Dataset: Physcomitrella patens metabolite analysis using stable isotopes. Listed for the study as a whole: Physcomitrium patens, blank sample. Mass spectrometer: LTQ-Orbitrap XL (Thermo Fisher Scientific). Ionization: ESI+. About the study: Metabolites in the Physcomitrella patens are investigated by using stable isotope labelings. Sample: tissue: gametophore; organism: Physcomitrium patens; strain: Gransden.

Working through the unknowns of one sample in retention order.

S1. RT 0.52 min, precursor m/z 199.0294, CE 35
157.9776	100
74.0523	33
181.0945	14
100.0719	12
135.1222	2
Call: Likely inorganic or metal-containing ion. This scan alone may not settle the call. (p = 0.78) The spectrum may be mixed.

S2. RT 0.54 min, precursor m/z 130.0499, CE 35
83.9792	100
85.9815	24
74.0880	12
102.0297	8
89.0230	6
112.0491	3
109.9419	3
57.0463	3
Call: Tentative composition C5H8NO3+. Much of the strong signal is not assigned to this ion. The spectrum may be mixed.

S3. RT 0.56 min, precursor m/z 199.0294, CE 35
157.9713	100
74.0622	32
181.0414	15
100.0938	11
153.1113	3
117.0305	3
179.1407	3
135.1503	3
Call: Likely inorganic or metal-containing ion. This scan alone may not settle the call. (p = 0.78) The spectrum may be mixed.

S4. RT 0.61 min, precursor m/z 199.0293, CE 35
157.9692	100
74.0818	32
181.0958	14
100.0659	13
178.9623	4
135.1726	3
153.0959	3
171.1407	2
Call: Likely inorganic or metal-containing ion. This scan alone may not settle the call. (p = 0.78) The spectrum may be mixed.

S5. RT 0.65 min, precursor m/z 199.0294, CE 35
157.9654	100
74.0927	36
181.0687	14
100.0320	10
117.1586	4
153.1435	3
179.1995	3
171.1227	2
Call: Likely inorganic or metal-containing ion. This scan alone may not settle the call. (p = 0.77)

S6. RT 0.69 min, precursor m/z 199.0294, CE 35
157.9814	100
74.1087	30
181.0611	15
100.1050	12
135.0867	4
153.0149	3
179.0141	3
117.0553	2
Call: Likely inorganic or metal-containing ion. This scan alone may not settle the call. (p = 0.78) The spectrum may be mixed.

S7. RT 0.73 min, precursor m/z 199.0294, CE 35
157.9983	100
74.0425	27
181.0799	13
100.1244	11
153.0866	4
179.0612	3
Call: Likely inorganic or metal-containing ion. This scan alone may not settle the call. (p = 0.78) The spectrum may be mixed.

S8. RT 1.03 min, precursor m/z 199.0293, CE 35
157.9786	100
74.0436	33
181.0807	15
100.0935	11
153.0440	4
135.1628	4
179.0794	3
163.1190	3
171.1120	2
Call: Likely inorganic or metal-containing ion. This scan alone may not settle the call. (p = 0.78) The spectrum may be mixed.

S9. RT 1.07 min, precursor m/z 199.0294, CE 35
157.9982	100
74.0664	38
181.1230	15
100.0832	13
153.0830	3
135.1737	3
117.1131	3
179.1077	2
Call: Likely inorganic or metal-containing ion. This scan alone may not settle the call. (p = 0.78) The spectrum may be mixed.

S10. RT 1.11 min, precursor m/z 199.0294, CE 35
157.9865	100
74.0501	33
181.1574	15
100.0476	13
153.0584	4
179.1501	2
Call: Likely inorganic or metal-containing ion. This scan alone may not settle the call. (p = 0.78) The spectrum may be mixed.

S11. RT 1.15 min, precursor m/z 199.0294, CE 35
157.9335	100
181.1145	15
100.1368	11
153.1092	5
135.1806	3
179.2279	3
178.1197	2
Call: Likely inorganic or metal-containing ion. This scan alone may not settle the call. (p = 0.78) The spectrum may be mixed.

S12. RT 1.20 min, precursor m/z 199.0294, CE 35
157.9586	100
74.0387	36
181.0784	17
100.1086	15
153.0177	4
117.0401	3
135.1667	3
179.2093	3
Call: Likely inorganic or metal-containing ion. This scan alone may not settle the call. (p = 0.78) The spectrum may be mixed.

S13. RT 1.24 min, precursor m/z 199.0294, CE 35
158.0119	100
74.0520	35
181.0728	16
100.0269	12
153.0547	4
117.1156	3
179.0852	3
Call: Likely inorganic or metal-containing ion. This scan alone may not settle the call. (p = 0.78) The spectrum may be mixed.

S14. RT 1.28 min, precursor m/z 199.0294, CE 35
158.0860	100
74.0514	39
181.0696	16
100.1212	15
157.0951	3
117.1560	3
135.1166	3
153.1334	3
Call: Likely inorganic or metal-containing ion. This scan alone may not settle the call. (p = 0.78) The spectrum may be mixed.

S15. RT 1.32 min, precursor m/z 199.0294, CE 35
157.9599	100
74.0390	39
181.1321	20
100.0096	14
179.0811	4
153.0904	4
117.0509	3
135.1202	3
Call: Likely inorganic or metal-containing ion. This scan alone may not settle the call. (p = 0.78) The spectrum may be mixed.

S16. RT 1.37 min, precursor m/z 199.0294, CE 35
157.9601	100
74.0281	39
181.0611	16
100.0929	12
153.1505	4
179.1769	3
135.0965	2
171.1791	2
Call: Likely inorganic or metal-containing ion. This scan alone may not settle the call. (p = 0.78) The spectrum may be mixed.

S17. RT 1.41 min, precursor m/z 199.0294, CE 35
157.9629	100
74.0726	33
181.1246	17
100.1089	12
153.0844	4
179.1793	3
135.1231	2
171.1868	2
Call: Likely inorganic or metal-containing ion. This scan alone may not settle the call. (p = 0.78) The spectrum may be mixed.

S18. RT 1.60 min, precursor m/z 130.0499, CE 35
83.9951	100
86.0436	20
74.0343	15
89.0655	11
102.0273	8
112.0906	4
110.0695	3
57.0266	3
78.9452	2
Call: Tentative composition C5H8NO3+. Much of the strong signal is not assigned to this ion. The spectrum may be mixed.

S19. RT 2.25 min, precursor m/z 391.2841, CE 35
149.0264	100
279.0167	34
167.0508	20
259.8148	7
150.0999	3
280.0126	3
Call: Tentative composition C24H39O4+. Much of the strong signal is not assigned to this ion.

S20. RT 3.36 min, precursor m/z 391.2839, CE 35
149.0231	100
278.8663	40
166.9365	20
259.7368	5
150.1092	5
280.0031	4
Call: Tentative composition C24H39O4+. (p = 0.58).
Peaks: 149.0231 C8H5O3+

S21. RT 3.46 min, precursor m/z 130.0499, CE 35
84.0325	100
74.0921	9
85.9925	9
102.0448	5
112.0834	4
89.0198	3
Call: Tentative composition C5H8NO3+. Much of the strong signal is not assigned to this ion.

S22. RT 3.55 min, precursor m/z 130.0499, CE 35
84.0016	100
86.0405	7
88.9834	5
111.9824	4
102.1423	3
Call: Tentative composition C5H8NO3+. Much of the strong signal is not assigned to this ion.
